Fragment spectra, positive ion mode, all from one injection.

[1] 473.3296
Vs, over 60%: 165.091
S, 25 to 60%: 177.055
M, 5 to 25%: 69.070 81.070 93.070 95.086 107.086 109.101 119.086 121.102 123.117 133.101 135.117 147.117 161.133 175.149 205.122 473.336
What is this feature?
Fragments with one fitting formula: 165.091 C10H13O2+, 161.133 C12H17+, 147.117 C11H15+, 135.117 C10H15+, 133.101 C10H13+, 123.117 C9H15+, 119.086 C9H11+, 109.101 C8H13+, 107.086 C8H11+, 95.086 C7H11+, 93.070 C7H9+, 81.070 C6H9+, 69.070 C5H9+. Tentative formulas, best first: C26H49O5S+, score 0.27. Eluted at 6.1 min.

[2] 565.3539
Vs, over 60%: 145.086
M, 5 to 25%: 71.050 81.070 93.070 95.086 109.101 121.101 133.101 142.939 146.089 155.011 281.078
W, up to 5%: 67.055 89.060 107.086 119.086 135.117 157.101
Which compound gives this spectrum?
Fragments with one fitting formula: 145.086 C7H13O3+, 133.101 C10H13+, 109.101 C8H13+, 95.086 C7H11+, 93.070 C7H9+, 81.070 C6H9+, 71.050 C4H7O+. Eluted at 6.9 min.

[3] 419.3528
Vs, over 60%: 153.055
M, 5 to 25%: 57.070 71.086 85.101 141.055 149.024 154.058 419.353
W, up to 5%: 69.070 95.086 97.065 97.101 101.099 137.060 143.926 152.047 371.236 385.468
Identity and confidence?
C27H47O3+; most likely C27H46O3 as [M+H]+. No structure assigned. Eluted at 7.9 min.
Assigned peaks: 57.070 C4H9+; 71.086 C5H11+; 85.101 C6H13+; 141.055 C7H9O3+; 153.055 C8H9O3+; 419.353 C27H47O3+ (precursor)
Ranked candidates for C27H46O3 [M+H]+: CCCCCCCCCCCCCCCCCCCCC1=CC(=O)C=C(OC)C1=O (in silico) (0.08); COc1c(O)cc(O)cc1CCC(C)CCCC(C)CCCC(C)CCC=C(C)C (0.04); not listed (0.88)

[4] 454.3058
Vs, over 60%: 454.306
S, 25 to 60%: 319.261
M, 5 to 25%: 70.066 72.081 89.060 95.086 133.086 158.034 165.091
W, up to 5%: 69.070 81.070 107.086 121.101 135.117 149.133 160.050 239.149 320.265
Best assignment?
Fragments with one fitting formula: 165.091 C10H13O2+, 149.133 C11H17+, 135.117 C10H15+, 133.086 C6H13O3+, 107.086 C8H11+, 95.086 C7H11+, 89.060 C4H9O2+, 81.070 C6H9+, 72.081 C4H10N+, 70.066 C4H8N+, 69.070 C5H9+. Eluted at 6.5 min.

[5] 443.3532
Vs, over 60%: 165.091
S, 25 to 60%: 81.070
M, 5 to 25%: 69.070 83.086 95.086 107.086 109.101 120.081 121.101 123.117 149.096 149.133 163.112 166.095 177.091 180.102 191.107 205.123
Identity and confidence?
Fragments with one fitting formula: 165.091 C10H13O2+, 163.112 C11H15O+, 149.133 C11H17+, 149.096 C10H13O+, 123.117 C9H15+, 120.081 C8H10N+, 109.101 C8H13+, 107.086 C8H11+, 95.086 C7H11+, 83.086 C6H11+, 81.070 C6H9+, 69.070 C5H9+. Tentative formulas, best first: C29H47O3+, score 0.44. Eluted at 6.9 min.

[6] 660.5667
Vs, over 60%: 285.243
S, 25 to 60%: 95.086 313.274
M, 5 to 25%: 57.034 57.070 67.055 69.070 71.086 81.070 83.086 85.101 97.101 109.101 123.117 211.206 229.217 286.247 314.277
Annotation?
Fragments with one fitting formula: 123.117 C9H15+, 109.101 C8H13+, 97.101 C7H13+, 95.086 C7H11+, 85.101 C6H13+, 83.086 C6H11+, 81.070 C6H9+, 71.086 C5H11+, 69.070 C5H9+, 67.055 C5H7+, 57.070 C4H9+, 57.034 C3H5O+. Eluted at 7.6 min.

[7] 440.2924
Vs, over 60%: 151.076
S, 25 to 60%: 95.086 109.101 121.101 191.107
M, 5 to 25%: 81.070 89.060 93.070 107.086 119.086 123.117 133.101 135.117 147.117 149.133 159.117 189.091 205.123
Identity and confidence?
Fragments with one fitting formula: 159.117 C12H15+, 151.076 C9H11O2+, 149.133 C11H17+, 147.117 C11H15+, 135.117 C10H15+, 133.101 C10H13+, 123.117 C9H15+, 119.086 C9H11+, 109.101 C8H13+, 107.086 C8H11+, 95.086 C7H11+, 93.070 C7H9+, 89.060 C4H9O2+, 81.070 C6H9+. Eluted at 6.2 min.

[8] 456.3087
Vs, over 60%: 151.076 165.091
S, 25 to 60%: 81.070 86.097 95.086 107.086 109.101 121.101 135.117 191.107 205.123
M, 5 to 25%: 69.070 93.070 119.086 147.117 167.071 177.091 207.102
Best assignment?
Best ion formula, uncertain: C26H43NNaO4+. This ion alone may not settle the call. Eluted at 6.1 min.
Assigned peaks: 69.070 C5H9+; 81.070 C6H9+; 86.097 C5H12N+; 93.070 C7H9+; 95.086 C7H11+; 107.086 C8H11+; 109.101 C8H13+; 119.086 C9H11+; 135.117 C10H15+; 147.117 C11H15+; 151.076 C9H11O2+; 165.091 C10H13O2+; 167.071 C9H11O3+; 177.091 C11H13O2+; 191.107 C12H15O2+; 205.123 C13H17O2+; 207.102 C12H15O3+

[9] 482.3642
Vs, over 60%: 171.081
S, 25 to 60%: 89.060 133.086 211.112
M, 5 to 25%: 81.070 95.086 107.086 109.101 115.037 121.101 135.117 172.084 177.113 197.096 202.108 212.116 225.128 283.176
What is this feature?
Fragments with one fitting formula: 135.117 C10H15+, 133.086 C6H13O3+, 109.101 C8H13+, 107.086 C8H11+, 95.086 C7H11+, 89.060 C4H9O2+, 81.070 C6H9+. Eluted at 6.3 min.

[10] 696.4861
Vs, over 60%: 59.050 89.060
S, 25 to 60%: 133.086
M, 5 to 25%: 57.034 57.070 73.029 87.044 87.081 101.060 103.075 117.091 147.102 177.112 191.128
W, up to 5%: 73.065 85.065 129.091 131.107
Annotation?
Fragments with one fitting formula: 147.102 C7H15O3+, 133.086 C6H13O3+, 117.091 C6H13O2+, 103.075 C5H11O2+, 101.060 C5H9O2+, 89.060 C4H9O2+, 87.081 C5H11O+, 87.044 C4H7O2+, 73.029 C3H5O2+, 59.050 C3H7O+, 57.070 C4H9+, 57.034 C3H5O+. Eluted at 8.1 min.

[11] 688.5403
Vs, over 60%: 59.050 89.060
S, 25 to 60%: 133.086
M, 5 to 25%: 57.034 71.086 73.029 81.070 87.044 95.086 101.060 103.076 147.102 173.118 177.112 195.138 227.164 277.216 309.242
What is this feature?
Fragments with one fitting formula: 173.118 C9H17O3+, 147.102 C7H15O3+, 133.086 C6H13O3+, 103.076 C5H11O2+, 101.060 C5H9O2+, 95.086 C7H11+, 89.060 C4H9O2+, 87.044 C4H7O2+, 81.070 C6H9+, 73.029 C3H5O2+, 71.086 C5H11+, 59.050 C3H7O+, 57.034 C3H5O+. Eluted at 6.2 min.

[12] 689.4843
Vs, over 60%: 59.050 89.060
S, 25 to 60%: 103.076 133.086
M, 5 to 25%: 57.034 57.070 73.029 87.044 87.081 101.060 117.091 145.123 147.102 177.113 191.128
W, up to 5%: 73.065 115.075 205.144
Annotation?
Tentative formulas, best first: C37H69O11+, score 0.77. The first would be C37H68O11 as [M+H]+. Assuming C37H69O11+: main product ions: 205.144 C10H21O4+, 191.128 C9H19O4+, 147.102 C7H15O3+, 145.123 C8H17O2+, 117.091 C6H13O2+, 115.075 C6H11O2+, 103.076 C5H11O2+, 101.060 C5H9O2+, 87.081 C5H11O+, 87.044 C4H7O2+, 73.065 C4H9O+, 73.029 C3H5O2+, 59.050 C3H7O+, 57.070 C4H9+, 57.034 C3H5O+. Eluted at 8.1 min.

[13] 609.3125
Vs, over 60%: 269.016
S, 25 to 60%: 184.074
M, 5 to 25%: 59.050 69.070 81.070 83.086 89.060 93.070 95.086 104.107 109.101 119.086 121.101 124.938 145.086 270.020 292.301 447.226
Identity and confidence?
Fragments with one fitting formula: 145.086 C7H13O3+, 119.086 C9H11+, 109.101 C8H13+, 104.107 C5H14NO+, 95.086 C7H11+, 93.070 C7H9+, 89.060 C4H9O2+, 83.086 C6H11+, 81.070 C6H9+, 69.070 C5H9+, 59.050 C3H7O+. Eluted at 6.8 min.

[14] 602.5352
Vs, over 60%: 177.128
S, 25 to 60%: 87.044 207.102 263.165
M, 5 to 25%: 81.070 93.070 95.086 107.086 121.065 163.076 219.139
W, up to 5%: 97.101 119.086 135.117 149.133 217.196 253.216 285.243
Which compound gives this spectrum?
Tentative formulas, best first: C35H72NO6+, score 0.73. The first would be C35H68O6 as [M+NH4]+. Assuming C35H72NO6+: fragments: 285.243 C17H33O3+, 263.165 C16H23O3+, 253.216 C16H29O2+, 219.139 C14H19O2+, 217.196 C16H25+, 207.102 C12H15O3+, 177.128 C12H17O+, 163.076 C10H11O2+, 135.117 C10H15+, 121.065 C8H9O+, 119.086 C9H11+, 107.086 C8H11+, 95.086 C7H11+, 93.070 C7H9+, 87.044 C4H7O2+, 81.070 C6H9+. Eluted at 7.2 min.

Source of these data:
Organism: Mus musculus
Instrument: Q Exactive
Preparation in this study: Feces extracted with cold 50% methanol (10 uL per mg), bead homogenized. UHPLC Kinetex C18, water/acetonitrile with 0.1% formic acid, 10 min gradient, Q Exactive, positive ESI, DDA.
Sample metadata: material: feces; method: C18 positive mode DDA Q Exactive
Project: Maternal Infant Mouse Antibiotics
